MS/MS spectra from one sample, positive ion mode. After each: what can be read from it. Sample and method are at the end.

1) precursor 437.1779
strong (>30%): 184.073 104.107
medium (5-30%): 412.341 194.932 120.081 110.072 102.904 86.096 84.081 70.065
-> Fragments with one fitting formula: 120.081 C8H10N+, 104.107 C5H14NO+, 86.096 C5H12N+, 84.081 C5H10N+, 70.065 C4H8N+. Possible markers: 104.107 (choline). RT 3.0 min.

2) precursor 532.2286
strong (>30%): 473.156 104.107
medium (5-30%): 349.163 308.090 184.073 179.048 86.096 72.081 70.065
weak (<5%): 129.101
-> Losses from the precursor: C3H9N to 473.156. Formula candidates: C24H39NO10P+, score 0.68. If C24H39NO10P+: fragments: 473.156 C21H30O10P+, 308.090 C11H19NO7P+, 184.073 C5H15NO4P+, 179.048 C13H7O+, 104.107 C5H14NO+, 86.096 C5H12N+, 72.081 C4H10N+, 70.065 C4H8N+. RT 3.0 min.

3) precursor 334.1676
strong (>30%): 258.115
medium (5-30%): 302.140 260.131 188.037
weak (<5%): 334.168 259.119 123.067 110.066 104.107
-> Formula candidates: C15H28NO5S+, score 0.48. RT 3.0 min.

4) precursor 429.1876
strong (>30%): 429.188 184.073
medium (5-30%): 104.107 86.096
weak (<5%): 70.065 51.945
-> Fragments with one fitting formula: 104.107 C5H14NO+, 86.096 C5H12N+, 70.065 C4H8N+. Possible markers: 104.107 (choline). RT 3.1 min.

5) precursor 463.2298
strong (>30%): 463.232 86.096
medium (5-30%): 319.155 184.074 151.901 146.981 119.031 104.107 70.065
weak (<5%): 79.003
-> Fragments with one fitting formula: 104.107 C5H14NO+, 86.096 C5H12N+, 70.065 C4H8N+. Possible markers: 104.107 (choline), 70.065 (proline immonium). RT 3.1 min.

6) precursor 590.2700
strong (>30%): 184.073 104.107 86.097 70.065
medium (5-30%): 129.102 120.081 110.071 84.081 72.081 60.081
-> Fragments with one fitting formula: 129.102 C6H13N2O+, 120.081 C8H10N+, 110.071 C5H8N3+, 104.107 C5H14NO+, 86.097 C5H12N+, 84.081 C5H10N+, 72.081 C4H10N+, 70.065 C4H8N+, 60.081 C3H10N+. Possible markers: 120.081 (phenylalanine immonium), 104.107 (choline), 84.081 (lysine or pipecolate immonium). Formula candidates: C29H40N3O10+, score 0.09. RT 3.1 min.

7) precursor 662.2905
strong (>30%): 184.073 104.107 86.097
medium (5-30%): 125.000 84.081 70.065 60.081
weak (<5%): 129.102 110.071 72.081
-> Fragments with one fitting formula: 104.107 C5H14NO+, 86.097 C5H12N+, 84.081 C5H10N+, 70.065 C4H8N+, 60.081 C3H10N+. Possible markers: 104.107 (choline), 70.065 (proline immonium). RT 3.1 min.

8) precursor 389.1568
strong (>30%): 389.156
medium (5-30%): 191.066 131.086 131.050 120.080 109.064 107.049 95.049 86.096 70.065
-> Fragments with one fitting formula: 131.086 C10H11+, 120.080 C8H10N+, 109.064 C7H9O+, 107.049 C7H7O+, 95.049 C6H7O+, 86.096 C5H12N+, 70.065 C4H8N+. Possible markers: 120.080 (phenylalanine immonium), 86.096 (leucine or isoleucine immonium), 70.065 (proline immonium). RT 3.1 min.

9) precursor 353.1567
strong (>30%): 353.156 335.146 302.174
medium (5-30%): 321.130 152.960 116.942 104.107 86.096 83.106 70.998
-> Losses from the precursor: H2O to 335.146, CH4O to 321.130. Fragments with one fitting formula: 104.107 C5H14NO+, 86.096 C5H12N+. Possible markers: 104.107 (choline), 86.096 (leucine or isoleucine immonium). RT 3.2 min.

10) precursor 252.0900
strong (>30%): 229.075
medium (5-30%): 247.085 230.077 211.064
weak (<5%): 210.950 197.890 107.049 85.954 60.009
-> Reads as metal adduct ion. RT 3.3 min.

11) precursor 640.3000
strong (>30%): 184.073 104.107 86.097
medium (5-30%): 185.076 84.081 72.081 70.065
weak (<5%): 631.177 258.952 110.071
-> Fragments with one fitting formula: 104.107 C5H14NO+, 86.097 C5H12N+, 84.081 C5H10N+, 72.081 C4H10N+, 70.065 C4H8N+. Possible markers: 104.107 (choline), 70.065 (proline immonium). Formula candidates: C37H42N3O7+, score 0.13. RT 3.3 min.

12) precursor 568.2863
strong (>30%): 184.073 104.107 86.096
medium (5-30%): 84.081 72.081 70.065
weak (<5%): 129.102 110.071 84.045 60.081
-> Fragments with one fitting formula: 104.107 C5H14NO+, 86.096 C5H12N+, 84.081 C5H10N+, 72.081 C4H10N+, 70.065 C4H8N+. Possible markers: 104.107 (choline). RT 3.3 min.

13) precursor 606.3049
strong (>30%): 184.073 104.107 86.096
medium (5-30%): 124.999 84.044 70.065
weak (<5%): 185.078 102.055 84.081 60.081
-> Ion formula probably C28H49NO11P+. RT 3.4 min.
Fragment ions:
  60.081 = C3H10N+
  70.065 = C4H8N+
  84.044 = C4H6NO+
  84.081 = C5H10N+
  86.096 = C5H12N+
  104.107 = C5H14NO+
  124.999 = C2H6O4P+
  184.073 = C5H15NO4P+

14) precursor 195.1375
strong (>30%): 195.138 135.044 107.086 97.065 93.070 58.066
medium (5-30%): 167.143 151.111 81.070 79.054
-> Composition C12H19O2+; not identified further. RT 3.5 min.
Fragment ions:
  79.054 = C6H7+
  81.070 = C6H9+
  93.070 = C7H9+
  97.065 = C6H9O+ (loss of C6H10O)
  107.086 = C8H11+ (loss of C4H8O2)
  151.111 = C10H15O+ (loss of C2H4O)
  167.143 = C11H19O+ (loss of CO)
  195.138 = C12H19O2+ precursor

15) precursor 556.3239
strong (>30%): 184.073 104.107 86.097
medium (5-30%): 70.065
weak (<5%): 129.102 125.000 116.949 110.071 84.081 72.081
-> Fragments with one fitting formula: 104.107 C5H14NO+, 86.097 C5H12N+, 70.065 C4H8N+. Possible markers: 104.107 (choline). RT 3.5 min.

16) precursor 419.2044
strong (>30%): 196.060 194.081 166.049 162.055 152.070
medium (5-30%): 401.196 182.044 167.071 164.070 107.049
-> Fragments with one fitting formula: 167.071 C9H11O3+, 152.070 C8H10NO2+. RT 3.6 min.

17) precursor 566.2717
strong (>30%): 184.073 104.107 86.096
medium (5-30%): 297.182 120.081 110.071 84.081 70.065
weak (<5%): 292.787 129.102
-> Ion formula probably C25H45NO11P+. RT 3.6 min.
Ranked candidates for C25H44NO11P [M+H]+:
  0.27 2-(prostaglandin G2)-glycero-3-phosphoethanolamine, CCCCCC(C=CC1C2CC(OO2)C1CC=CCCCC(=O)OC(CO)COP(=O)(O)OCCN)OO
  0.73 other
Fragment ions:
  70.065 = C4H8N+
  84.081 = C5H10N+
  86.096 = C5H12N+
  104.107 = C5H14NO+
  120.081 = C8H10N+
  184.073 = C5H15NO4P+
  297.182 = C13H30O5P+

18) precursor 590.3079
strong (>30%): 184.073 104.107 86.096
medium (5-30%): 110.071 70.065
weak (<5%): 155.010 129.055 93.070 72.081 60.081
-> Formula candidates: C28H49NO10P+, score 0.55. Top candidate: [M+H]+ of C28H48NO10P. If C28H49NO10P+: assigned ions: 184.073 C5H15NO4P+, 129.055 C6H9O3+, 104.107 C5H14NO+, 93.070 C7H9+, 86.096 C5H12N+, 70.065 C4H8N+, 60.081 C3H10N+. RT 3.6 min.

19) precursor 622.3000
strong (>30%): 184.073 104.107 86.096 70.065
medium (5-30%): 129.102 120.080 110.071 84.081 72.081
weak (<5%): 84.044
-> Fragments with one fitting formula: 129.102 C6H13N2O+, 120.080 C8H10N+, 110.071 C5H8N3+, 104.107 C5H14NO+, 86.096 C5H12N+, 84.081 C5H10N+, 72.081 C4H10N+, 70.065 C4H8N+. Possible markers: 110.071 (histidine immonium), 104.107 (choline), 84.081 (lysine or pipecolate immonium). RT 3.6 min.

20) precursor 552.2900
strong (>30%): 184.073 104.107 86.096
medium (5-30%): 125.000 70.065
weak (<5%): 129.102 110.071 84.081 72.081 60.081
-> Fragments with one fitting formula: 104.107 C5H14NO+, 86.096 C5H12N+, 70.065 C4H8N+. Possible markers: 104.107 (choline). RT 3.6 min.

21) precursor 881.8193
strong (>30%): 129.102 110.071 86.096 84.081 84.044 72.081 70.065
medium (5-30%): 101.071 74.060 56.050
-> Fragments with one fitting formula: 129.102 C6H13N2O+, 110.071 C5H8N3+, 101.071 C4H9N2O+, 86.096 C5H12N+, 84.081 C5H10N+, 84.044 C4H6NO+, 74.060 C3H8NO+, 72.081 C4H10N+, 70.065 C4H8N+, 56.050 C3H6N+. Possible markers: 110.071 (histidine immonium), 86.096 (leucine or isoleucine immonium), 84.081 (lysine or pipecolate immonium). RT 3.6 min.

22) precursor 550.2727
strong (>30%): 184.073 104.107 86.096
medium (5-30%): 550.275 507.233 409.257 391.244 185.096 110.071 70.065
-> Fragments with one fitting formula: 110.071 C5H8N3+, 104.107 C5H14NO+, 86.096 C5H12N+, 70.065 C4H8N+. Possible markers: 110.071 (histidine immonium), 104.107 (choline), 70.065 (proline immonium). RT 3.7 min.

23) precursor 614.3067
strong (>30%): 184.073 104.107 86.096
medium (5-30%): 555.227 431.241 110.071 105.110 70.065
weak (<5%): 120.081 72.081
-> Ion formula probably C30H49NO10P+. Likely class: Glycerophospholipids. RT 3.7 min.
Fragment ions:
  70.065 = C4H8N+
  72.081 = C4H10N+
  86.096 = C5H12N+
  104.107 = C5H14NO+
  120.081 = C8H10N+
  184.073 = C5H15NO4P+

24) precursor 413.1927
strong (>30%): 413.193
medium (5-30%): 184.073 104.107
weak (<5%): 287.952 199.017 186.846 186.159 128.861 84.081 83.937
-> Fragments with one fitting formula: 104.107 C5H14NO+, 84.081 C5H10N+. Possible markers: 104.107 (choline). RT 3.8 min.

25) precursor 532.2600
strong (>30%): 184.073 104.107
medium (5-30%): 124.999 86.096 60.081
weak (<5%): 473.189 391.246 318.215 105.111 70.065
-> Fragments with one fitting formula: 104.107 C5H14NO+, 86.096 C5H12N+, 60.081 C3H10N+. Possible markers: 104.107 (choline). RT 3.9 min.

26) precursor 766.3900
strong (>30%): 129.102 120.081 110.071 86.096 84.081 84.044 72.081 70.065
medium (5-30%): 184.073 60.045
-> Fragments with one fitting formula: 129.102 C6H13N2O+, 120.081 C8H10N+, 110.071 C5H8N3+, 86.096 C5H12N+, 84.081 C5H10N+, 84.044 C4H6NO+, 72.081 C4H10N+, 70.065 C4H8N+, 60.045 C2H6NO+. Possible markers: 120.081 (phenylalanine immonium), 110.071 (histidine immonium), 84.081 (lysine or pipecolate immonium). RT 3.9 min.

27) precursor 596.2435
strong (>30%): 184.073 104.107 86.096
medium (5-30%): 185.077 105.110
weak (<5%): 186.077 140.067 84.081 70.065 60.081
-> Fragments with one fitting formula: 104.107 C5H14NO+, 86.096 C5H12N+. Possible markers: 104.107 (choline). RT 3.9 min.

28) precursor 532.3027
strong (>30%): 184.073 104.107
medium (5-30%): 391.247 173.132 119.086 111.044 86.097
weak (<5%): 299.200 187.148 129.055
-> Likely the lipid PC 18:3 (C26H46NO8P, [M+H]+). RT 3.9 min.
Fragment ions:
  86.097 = C5H12N+
  104.107 = C5H14NO+
  111.044 = C6H7O2+
  119.086 = C9H11+
  129.055 = C6H9O3+
  173.132 = C13H17+
  184.073 = C5H15NO4P+
  187.148 = C14H19+
  391.247 = C23H35O5+

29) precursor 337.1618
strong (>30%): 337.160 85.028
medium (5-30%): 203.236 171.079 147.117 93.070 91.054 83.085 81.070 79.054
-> Fragments with one fitting formula: 147.117 C11H15+, 93.070 C7H9+, 91.054 C7H7+, 85.028 C4H5O2+, 83.085 C6H11+, 81.070 C6H9+, 79.054 C6H7+. Possible markers: 91.054 (benzyl or tropylium). RT 4.0 min.

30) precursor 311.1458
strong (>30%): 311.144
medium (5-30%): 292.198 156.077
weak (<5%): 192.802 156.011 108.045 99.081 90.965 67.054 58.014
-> The ion at 156.077 would be the monomer if this is a proton-bound dimer. Fragments with one fitting formula: 156.077 C6H10N3O2+, 108.045 C6H6NO+, 99.081 C6H11O+, 67.054 C5H7+. RT 4.0 min.

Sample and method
Sample origin: Mus musculus
Acquired on: Q Exactive
Preparation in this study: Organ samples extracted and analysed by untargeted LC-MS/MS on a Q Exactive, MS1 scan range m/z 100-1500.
Sex: female
Material: liver
Title: ABX 3D Mouse Plates 22-28
